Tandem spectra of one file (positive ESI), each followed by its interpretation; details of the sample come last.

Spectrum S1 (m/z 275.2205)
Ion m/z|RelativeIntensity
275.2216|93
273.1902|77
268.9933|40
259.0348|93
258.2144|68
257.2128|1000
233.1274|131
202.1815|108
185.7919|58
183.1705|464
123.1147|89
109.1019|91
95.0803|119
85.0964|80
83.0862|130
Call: Probably MG 12:0, C15H30O4, as [M+H]+. A better scan would help confirm this. RT 350 s.
Annotated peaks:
275.2216 C15H31O4+ precursor
257.2128 C15H29O3+ (loss of H2O)
109.1019 C8H13+
83.0862 C6H11+

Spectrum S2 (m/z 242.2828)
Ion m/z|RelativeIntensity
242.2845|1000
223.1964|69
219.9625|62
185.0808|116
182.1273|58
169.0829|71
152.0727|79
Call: Ion formula probably C16H36N+. RT 361 s.

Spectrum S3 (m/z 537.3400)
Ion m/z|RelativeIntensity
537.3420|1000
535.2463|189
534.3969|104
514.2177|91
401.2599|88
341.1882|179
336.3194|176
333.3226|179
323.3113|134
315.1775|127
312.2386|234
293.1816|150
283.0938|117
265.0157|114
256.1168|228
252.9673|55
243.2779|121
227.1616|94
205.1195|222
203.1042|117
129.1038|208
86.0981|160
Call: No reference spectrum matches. Formula: undetermined. Fragments with one fitting formula: 129.1038 C6H13N2O+, 86.0981 C5H12N+. Often a marker: 86.0981 (leucine or isoleucine immonium); isomers are possible. RT 366 s.

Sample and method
Organism: Staphylococcus haemolyticus
Instrument: maXis
This injection: extract: methanol; setting: healthy human skin isolate; material: bacterial culture supernatant extract; medium: Tryptic Soy Broth
Dataset: Staphylococcus healthy skin isolates
Repository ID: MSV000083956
